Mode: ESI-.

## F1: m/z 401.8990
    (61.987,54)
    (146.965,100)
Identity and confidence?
Reads as salt cluster ion (N5O15Na4-). (p = 0.97). Retention 784 s. CE 30.

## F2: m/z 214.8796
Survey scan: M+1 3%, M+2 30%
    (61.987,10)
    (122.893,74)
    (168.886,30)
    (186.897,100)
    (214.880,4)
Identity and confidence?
Likely inorganic or metal-containing ion. (p = 0.80). Retention 785 s. CE 30.

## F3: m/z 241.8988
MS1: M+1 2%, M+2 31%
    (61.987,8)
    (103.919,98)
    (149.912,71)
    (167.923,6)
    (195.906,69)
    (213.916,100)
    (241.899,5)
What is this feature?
Likely inorganic or metal-containing ion. (p = 0.80). Retention 785 s. CE 30.

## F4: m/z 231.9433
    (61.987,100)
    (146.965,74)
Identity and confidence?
Reads as salt cluster ion (N3O9Na2-). (p = 0.97). Retention 785 s. CE 30.

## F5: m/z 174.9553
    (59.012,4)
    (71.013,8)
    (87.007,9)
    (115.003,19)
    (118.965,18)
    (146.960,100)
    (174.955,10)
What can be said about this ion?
Likely inorganic or metal-containing ion. (p = 0.80). Retention 785 s. CE 30.

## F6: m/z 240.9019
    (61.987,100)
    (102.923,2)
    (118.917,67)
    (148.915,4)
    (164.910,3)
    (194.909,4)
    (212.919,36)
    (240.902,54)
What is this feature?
Likely inorganic or metal-containing ion. (p = 0.80). Retention 786 s. CE 30.

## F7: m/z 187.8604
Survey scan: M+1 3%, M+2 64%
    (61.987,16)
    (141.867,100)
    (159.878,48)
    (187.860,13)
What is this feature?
Likely inorganic or metal-containing ion. (p = 0.80). Retention 787 s. CE 30.

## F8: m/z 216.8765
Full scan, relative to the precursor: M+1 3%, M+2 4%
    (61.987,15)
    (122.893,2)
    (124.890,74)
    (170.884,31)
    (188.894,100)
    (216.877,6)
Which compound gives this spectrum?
Likely inorganic or metal-containing ion. (p = 0.80). Retention 787 s. CE 30.

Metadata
Organism or sample type: Arabidopsis thaliana
MS platform: Thermo Q Exactive HF hybrid Orbitrap
Preparation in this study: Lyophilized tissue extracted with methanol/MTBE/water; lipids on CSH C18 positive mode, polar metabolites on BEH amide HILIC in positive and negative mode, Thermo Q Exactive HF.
Method: HILIC amide, negative mode
Material: plant tissue
Title: Arabidopsis Nit1 knockout metabolomics
